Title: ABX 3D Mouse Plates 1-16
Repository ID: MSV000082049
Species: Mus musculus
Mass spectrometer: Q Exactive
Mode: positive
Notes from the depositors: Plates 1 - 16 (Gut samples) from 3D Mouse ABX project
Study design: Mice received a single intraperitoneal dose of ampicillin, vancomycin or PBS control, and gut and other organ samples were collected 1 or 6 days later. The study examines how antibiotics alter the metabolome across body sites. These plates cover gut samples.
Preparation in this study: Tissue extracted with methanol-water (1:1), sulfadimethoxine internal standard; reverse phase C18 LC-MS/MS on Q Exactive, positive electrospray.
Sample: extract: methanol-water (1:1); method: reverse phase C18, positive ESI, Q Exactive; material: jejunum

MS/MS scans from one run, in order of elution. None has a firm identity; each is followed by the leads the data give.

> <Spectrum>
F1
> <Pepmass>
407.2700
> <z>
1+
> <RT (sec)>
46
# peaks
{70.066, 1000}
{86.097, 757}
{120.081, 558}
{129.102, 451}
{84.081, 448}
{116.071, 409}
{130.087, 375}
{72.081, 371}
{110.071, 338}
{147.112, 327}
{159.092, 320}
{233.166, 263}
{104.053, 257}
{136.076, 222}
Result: Small ions: 159.092 C10H11N2+, 136.076 C8H10NO+, 130.087 C6H12NO2+, 120.081 C8H10N+, 116.071 C5H10NO2+, 110.071 C5H8N3+, 86.097 C5H12N+, 84.081 C5H10N+, 72.081 C4H10N+, 70.066 C4H8N+. Tentative formulas, best first: C26H35N2O2+ 0.45.

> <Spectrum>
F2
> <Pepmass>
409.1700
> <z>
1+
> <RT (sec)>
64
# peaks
{120.081, 1000} C8H10N+
{166.087, 532} C9H12NO2+
{84.045, 375} C4H6NO+
{70.066, 357} C4H8N+
{72.081, 273} C4H10N+
{86.097, 269} C5H12N+
{136.076, 238} C8H10NO+
{181.061, 219} C8H9N2O3+
{84.081, 186} C5H10N+
{198.087, 186} C8H12N3O3+
{83.061, 174} C4H7N2+
{226.083, 173} C9H12N3O4+ (C9H13NO3 lost)
{129.103, 171}
{102.055, 133} C4H8NO2+
Result: [M+H]+ of C18H24N4O7; a weak lead is Gln-Asp-Phe, NC(=O)CCC(N)C(=O)NC(CC(=O)O)C(=O)NC(Cc1ccccc1)C(=O)O or something close to it. Class: Polypeptides.
Structure candidates for C18H24N4O7 [M+H]+, most likely first: Gln-Asp-Phe, NC(=O)CCC(N)C(=O)NC(CC(=O)O)C(=O)NC(Cc1ccccc1)C(=O)O 0.67; none of these 0.33

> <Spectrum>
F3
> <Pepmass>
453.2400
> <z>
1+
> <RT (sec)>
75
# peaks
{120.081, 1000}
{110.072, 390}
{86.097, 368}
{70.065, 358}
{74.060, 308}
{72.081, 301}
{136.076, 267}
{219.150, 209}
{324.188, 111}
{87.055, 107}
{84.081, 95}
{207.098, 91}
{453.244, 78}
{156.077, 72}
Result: Small ions: 156.077 C6H10N3O2+, 136.076 C8H10NO+, 120.081 C8H10N+, 110.072 C5H8N3+, 87.055 C3H7N2O+, 86.097 C5H12N+, 84.081 C5H10N+, 74.060 C3H8NO+, 72.081 C4H10N+, 70.065 C4H8N+.

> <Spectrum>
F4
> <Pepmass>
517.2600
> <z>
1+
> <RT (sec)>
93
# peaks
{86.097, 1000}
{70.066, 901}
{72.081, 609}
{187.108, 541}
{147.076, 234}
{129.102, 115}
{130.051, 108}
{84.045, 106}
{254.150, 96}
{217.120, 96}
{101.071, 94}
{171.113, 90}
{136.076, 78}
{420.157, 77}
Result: Small ions: 171.113 C8H15N2O2+, 147.076 C5H11N2O3+, 136.076 C8H10NO+, 130.051 C5H8NO3+, 101.071 C4H9N2O+, 86.097 C5H12N+, 84.045 C4H6NO+, 72.081 C4H10N+, 70.066 C4H8N+.

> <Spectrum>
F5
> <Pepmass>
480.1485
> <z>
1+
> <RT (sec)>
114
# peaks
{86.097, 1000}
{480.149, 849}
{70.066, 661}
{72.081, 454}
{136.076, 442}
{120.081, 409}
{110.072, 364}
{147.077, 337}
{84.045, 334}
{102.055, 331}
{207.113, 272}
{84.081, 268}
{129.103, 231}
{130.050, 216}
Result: Small ions: 147.077 C5H11N2O3+, 136.076 C8H10NO+, 130.050 C5H8NO3+, 120.081 C8H10N+, 110.072 C5H8N3+, 102.055 C4H8NO2+, 86.097 C5H12N+, 84.081 C5H10N+, 84.045 C4H6NO+, 72.081 C4H10N+, 70.066 C4H8N+.

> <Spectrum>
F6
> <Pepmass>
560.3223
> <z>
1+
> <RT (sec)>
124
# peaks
{310.177, 1000} C15H24N3O4+
{86.097, 810} C5H12N+
{70.066, 793} C4H8N+
{213.124, 719} C10H17N2O3+
{110.072, 423} C5H8N3+
{72.081, 289} C4H10N+
{84.081, 219} C5H10N+
{129.103, 210}
{116.071, 208} C5H10NO2+
{126.056, 189} C6H8NO2+
{195.114, 161} C10H15N2O2+
{84.045, 155} C4H6NO+
{101.071, 126} C4H9N2O+
{200.140, 121} C9H18N3O2+
Result: C27H42N7O6+; most likely C27H41N7O6 as [M+H]+. No structure assigned.

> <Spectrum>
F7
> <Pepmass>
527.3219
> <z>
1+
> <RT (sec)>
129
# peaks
{72.081, 1000} C4H10N+
{70.066, 884} C4H8N+
{86.097, 681} C5H12N+
{171.150, 495} C9H19N2O+
{199.145, 495} C10H19N2O2+
{214.118, 332} C9H16N3O3+
{129.102, 312}
{116.071, 286} C5H10NO2+
{84.081, 284} C5H10N+
{342.167, 284} C15H24N3O6+ (C9H19N3O lost)
{230.114, 239} C9H16N3O4+
{195.077, 233} C9H11N2O3+
{110.072, 232} C5H8N3+
{133.061, 229} C4H9N2O3+
Result: C24H43N6O7+; most likely C24H42N6O7 as [M+H]+. No structure assigned.
Structure candidates for C24H42N6O7 [M+H]+, most likely first: CC(C)C(N)C(=O)NC(C(=O)NC(C(=O)NC(CC(N)=O)C(=O)N1CCCC1C(=O)O)C(C)C)C(C)C (in silico) 0.15; none of these 0.85

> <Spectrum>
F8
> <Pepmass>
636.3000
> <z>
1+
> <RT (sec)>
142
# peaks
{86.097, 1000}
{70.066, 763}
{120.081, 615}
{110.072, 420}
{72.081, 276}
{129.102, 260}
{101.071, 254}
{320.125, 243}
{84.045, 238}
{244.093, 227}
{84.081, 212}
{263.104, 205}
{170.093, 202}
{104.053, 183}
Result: Small ions: 170.093 C7H12N3O2+, 120.081 C8H10N+, 110.072 C5H8N3+, 101.071 C4H9N2O+, 86.097 C5H12N+, 84.081 C5H10N+, 84.045 C4H6NO+, 72.081 C4H10N+, 70.066 C4H8N+.

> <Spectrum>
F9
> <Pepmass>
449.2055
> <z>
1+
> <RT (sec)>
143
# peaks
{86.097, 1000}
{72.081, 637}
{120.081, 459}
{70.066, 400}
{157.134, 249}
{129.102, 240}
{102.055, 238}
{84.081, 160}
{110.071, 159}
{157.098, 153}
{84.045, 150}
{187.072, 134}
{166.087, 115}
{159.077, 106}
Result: Small ions: 159.077 C6H11N2O3+, 157.134 C8H17N2O+, 157.098 C7H13N2O2+, 120.081 C8H10N+, 110.071 C5H8N3+, 102.055 C4H8NO2+, 86.097 C5H12N+, 84.081 C5H10N+, 84.045 C4H6NO+, 72.081 C4H10N+, 70.066 C4H8N+. Tentative formulas, best first: C24H30N2NaO5+ 0.11.

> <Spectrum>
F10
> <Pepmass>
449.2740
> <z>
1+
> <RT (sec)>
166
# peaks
{86.097, 1000} C5H12N+
{70.066, 935} C4H8N+
{72.081, 396} C4H10N+
{120.081, 337} C8H10N+
{449.274, 253} C21H38N4NaO5+ (precursor)
{110.071, 218} C5H8N3+
{129.102, 188}
{116.071, 177} C5H10NO2+
{84.081, 176} C5H10N+
{207.113, 159} C11H15N2O2+
{84.045, 118} C4H6NO+
{350.206, 117} C16H29N3NaO4+ (C5H9NO lost)
{273.167, 117}
{235.108, 117} C12H15N2O3+
Result: C21H38N4NaO5+; most likely C21H38N4O5 as [M+Na]+. No structure assigned. A better scan would help confirm this.

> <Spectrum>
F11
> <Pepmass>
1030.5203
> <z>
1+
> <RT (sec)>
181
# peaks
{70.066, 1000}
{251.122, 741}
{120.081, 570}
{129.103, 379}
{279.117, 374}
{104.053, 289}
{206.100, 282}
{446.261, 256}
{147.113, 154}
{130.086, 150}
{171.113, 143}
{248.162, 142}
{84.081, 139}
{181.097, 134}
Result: Small ions: 171.113 C8H15N2O2+, 147.113 C6H15N2O2+, 130.086 C6H12NO2+, 120.081 C8H10N+, 84.081 C5H10N+, 70.066 C4H8N+.

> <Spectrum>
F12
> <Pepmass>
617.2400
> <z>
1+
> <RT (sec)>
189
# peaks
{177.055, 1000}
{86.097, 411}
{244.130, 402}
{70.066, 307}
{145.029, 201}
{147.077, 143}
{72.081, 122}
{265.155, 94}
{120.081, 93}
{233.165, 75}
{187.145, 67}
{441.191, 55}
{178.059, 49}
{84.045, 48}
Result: Small ions: 147.077 C5H11N2O3+, 120.081 C8H10N+, 86.097 C5H12N+, 72.081 C4H10N+, 70.066 C4H8N+. Tentative formulas, best first: C36H33N4O6+ 0.10.

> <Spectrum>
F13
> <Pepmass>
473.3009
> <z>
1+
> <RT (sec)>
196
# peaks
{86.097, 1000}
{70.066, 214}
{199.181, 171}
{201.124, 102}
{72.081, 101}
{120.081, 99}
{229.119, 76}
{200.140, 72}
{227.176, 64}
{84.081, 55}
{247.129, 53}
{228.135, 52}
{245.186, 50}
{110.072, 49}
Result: Small ions: 120.081 C8H10N+, 86.097 C5H12N+, 84.081 C5H10N+, 72.081 C4H10N+, 70.066 C4H8N+.

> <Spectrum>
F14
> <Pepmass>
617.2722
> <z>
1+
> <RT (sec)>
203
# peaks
{70.066, 1000} C4H8N+
{86.097, 820} C5H12N+
{125.071, 563} C6H9N2O+
{159.092, 473} C10H11N2+
{284.140, 396} C16H18N3O2+
{256.145, 358} C15H18N3O+
{72.081, 284} C4H10N+
{120.081, 202} C8H10N+
{317.113, 163} C16H17N2O5+
{110.072, 125} C5H8N3+
{130.065, 125} C9H8N+
{84.081, 123} C5H10N+
{129.102, 110}
{334.139, 88}
Result: C32H37N6O7+; most likely C32H36N6O7 as [M+H]+. No structure assigned.
Structure candidates for C32H36N6O7 [M+H]+, most likely first: O=C(O)CCC(NC(=O)C(Cc1c[nH]c2ccccc12)NC(=O)C(Cc1c[nH]c2ccccc12)NC(=O)C1CCCN1)C(=O)O (in silico) 0.12; NC(Cc1c[nH]c2ccccc12)C(=O)N1CCCC1C(=O)NC(Cc1c[nH]c2ccccc12)C(=O)NC(CCC(=O)O)C(=O)O (in silico) 0.03; none of these 0.85

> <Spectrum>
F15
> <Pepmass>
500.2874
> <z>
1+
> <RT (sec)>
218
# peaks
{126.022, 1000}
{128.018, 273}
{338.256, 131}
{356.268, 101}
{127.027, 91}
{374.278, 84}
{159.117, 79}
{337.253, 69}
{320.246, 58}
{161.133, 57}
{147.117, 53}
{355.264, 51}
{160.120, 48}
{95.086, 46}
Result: Small ions: 161.133 C12H17+, 159.117 C12H15+, 147.117 C11H15+.

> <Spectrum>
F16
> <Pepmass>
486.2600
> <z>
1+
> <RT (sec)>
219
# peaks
{70.066, 1000} C4H8N+
{155.082, 721} C7H11N2O2+
{284.124, 591} C12H18N3O5+
{86.097, 527} C5H12N+
{486.255, 190} C26H36N3O6+ (precursor)
{397.209, 169}
{127.087, 143} C6H11N2O+
{116.071, 114} C5H10NO2+
{72.081, 109} C4H10N+
{197.129, 93} C10H17N2O2+
{256.130, 90} C11H18N3O4+
{102.055, 84} C4H8NO2+
{215.140, 82} C10H19N2O3+
{203.141, 78}
Result: Tentative composition C26H36N3O6+. This ion alone may not settle the call.

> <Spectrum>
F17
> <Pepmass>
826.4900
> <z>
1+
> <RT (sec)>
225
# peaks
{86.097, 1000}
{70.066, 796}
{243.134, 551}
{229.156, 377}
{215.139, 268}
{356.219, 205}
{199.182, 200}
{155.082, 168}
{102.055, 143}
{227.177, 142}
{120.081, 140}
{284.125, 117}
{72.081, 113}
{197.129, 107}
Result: Small ions: 155.082 C7H11N2O2+, 120.081 C8H10N+, 102.055 C4H8NO2+, 86.097 C5H12N+, 72.081 C4H10N+, 70.066 C4H8N+.

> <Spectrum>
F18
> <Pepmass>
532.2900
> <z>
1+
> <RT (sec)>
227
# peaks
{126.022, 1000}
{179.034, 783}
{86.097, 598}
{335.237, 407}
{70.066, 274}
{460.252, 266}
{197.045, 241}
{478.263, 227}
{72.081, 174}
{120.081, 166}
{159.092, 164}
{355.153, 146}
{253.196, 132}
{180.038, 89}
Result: Small ions: 159.092 C10H11N2+, 120.081 C8H10N+, 86.097 C5H12N+, 72.081 C4H10N+, 70.066 C4H8N+.

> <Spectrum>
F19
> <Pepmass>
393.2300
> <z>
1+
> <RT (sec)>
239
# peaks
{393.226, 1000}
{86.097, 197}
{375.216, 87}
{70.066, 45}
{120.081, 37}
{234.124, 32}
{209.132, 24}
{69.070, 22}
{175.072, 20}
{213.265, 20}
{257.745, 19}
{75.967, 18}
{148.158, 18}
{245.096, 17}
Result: Small ions: 120.081 C8H10N+, 86.097 C5H12N+, 70.066 C4H8N+, 69.070 C5H9+.

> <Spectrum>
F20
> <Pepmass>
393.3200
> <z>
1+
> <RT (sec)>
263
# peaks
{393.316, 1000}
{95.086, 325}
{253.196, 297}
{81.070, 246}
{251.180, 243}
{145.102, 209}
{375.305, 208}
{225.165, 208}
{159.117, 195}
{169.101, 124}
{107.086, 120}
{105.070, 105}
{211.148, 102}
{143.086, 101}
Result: Small ions: 169.101 C13H13+, 159.117 C12H15+, 145.102 C11H13+, 143.086 C11H11+, 107.086 C8H11+, 105.070 C8H9+, 95.086 C7H11+, 81.070 C6H9+.

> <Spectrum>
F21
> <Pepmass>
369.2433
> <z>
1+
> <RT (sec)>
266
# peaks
{351.232, 1000} C24H31O2+ (H2O lost)
{207.066, 865}
{333.221, 718} C24H29O+ (2 H2O lost)
{175.039, 589} C10H7O3+ (C14H26 lost)
{209.133, 249} C16H17+ (C8H16O3 lost)
{208.170, 220}
{352.235, 186}
{107.086, 184} C8H11+
{95.085, 171} C7H11+
{197.133, 167} C15H17+ (C9H16O3 lost)
{109.102, 162} C8H13+
{157.102, 161} C12H13+
{227.144, 154} C16H19O+ (C8H14O2 lost)
{159.117, 145} C12H15+
Result: Ion formula C24H33O3+; adduct and structure open. A better scan would help confirm this.

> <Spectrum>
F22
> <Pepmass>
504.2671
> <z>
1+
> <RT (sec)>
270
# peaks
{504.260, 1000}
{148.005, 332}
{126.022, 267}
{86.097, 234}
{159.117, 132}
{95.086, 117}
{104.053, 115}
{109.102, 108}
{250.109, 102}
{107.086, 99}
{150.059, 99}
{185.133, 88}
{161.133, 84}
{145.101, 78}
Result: Small ions: 161.133 C12H17+, 159.117 C12H15+, 145.101 C11H13+, 109.102 C8H13+, 107.086 C8H11+, 95.086 C7H11+, 86.097 C5H12N+.

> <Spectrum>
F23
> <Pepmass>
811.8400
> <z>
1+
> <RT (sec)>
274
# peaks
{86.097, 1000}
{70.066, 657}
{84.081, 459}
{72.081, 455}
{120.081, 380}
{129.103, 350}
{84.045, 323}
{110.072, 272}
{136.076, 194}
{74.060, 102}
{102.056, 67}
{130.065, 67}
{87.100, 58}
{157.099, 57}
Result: Small ions: 136.076 C8H10NO+, 130.065 C9H8N+, 120.081 C8H10N+, 110.072 C5H8N3+, 102.056 C4H8NO2+, 86.097 C5H12N+, 84.081 C5H10N+, 84.045 C4H6NO+, 74.060 C3H8NO+, 72.081 C4H10N+, 70.066 C4H8N+.

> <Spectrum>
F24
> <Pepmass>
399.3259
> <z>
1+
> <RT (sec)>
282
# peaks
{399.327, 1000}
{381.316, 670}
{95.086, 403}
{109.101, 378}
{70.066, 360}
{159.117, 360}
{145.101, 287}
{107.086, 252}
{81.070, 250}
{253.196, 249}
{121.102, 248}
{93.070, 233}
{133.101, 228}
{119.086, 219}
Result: Neutral losses: H2O to 381.316. Small ions: 159.117 C12H15+, 145.101 C11H13+, 133.101 C10H13+, 121.102 C9H13+, 119.086 C9H11+, 109.101 C8H13+, 107.086 C8H11+, 95.086 C7H11+, 93.070 C7H9+, 81.070 C6H9+, 70.066 C4H8N+.

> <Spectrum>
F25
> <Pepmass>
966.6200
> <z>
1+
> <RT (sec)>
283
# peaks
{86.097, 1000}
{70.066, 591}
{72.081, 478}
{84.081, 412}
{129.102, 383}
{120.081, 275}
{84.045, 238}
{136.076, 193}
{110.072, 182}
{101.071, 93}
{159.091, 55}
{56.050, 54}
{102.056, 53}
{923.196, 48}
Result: Small ions: 136.076 C8H10NO+, 120.081 C8H10N+, 110.072 C5H8N3+, 102.056 C4H8NO2+, 101.071 C4H9N2O+, 86.097 C5H12N+, 84.081 C5H10N+, 84.045 C4H6NO+, 72.081 C4H10N+, 70.066 C4H8N+, 56.050 C3H6N+.

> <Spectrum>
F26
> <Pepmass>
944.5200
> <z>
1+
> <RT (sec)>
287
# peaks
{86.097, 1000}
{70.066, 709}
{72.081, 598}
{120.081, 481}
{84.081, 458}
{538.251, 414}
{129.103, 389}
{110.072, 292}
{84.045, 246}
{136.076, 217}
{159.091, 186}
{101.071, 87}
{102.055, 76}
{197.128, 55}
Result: Small ions: 159.091 C10H11N2+, 136.076 C8H10NO+, 120.081 C8H10N+, 110.072 C5H8N3+, 102.055 C4H8NO2+, 101.071 C4H9N2O+, 86.097 C5H12N+, 84.081 C5H10N+, 84.045 C4H6NO+, 72.081 C4H10N+, 70.066 C4H8N+.

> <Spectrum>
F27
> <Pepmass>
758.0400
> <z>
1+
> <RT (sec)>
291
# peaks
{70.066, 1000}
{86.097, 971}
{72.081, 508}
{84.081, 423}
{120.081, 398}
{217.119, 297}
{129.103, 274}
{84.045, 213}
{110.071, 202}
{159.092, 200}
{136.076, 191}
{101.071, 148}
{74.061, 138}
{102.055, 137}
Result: Small ions: 159.092 C10H11N2+, 136.076 C8H10NO+, 120.081 C8H10N+, 110.071 C5H8N3+, 102.055 C4H8NO2+, 101.071 C4H9N2O+, 86.097 C5H12N+, 84.081 C5H10N+, 84.045 C4H6NO+, 74.061 C3H8NO+, 72.081 C4H10N+, 70.066 C4H8N+.

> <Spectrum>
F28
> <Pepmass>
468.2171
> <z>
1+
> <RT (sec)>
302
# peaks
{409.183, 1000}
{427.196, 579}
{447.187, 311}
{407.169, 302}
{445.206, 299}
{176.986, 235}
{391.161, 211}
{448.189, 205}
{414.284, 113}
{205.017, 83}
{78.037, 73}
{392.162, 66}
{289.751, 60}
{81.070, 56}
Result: Small ions: 81.070 C6H9+.

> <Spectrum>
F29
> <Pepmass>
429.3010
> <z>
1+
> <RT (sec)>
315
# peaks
{411.288, 1000}
{429.306, 440}
{145.101, 339} C11H13+
{253.195, 332} C19H25+ (C8H16O4 lost)
{159.118, 304} C12H15+
{107.086, 284} C8H11+
{95.086, 275} C7H11+
{367.301, 238} C26H39O+ (CH2O3 lost)
{199.149, 224} C15H19+
{119.086, 209} C9H11+
{213.164, 200} C16H21+
{365.201, 193}
{133.102, 192} C10H13+
{227.180, 182} C17H23+
Result: Ion formula C27H41O4+; adduct and structure open.
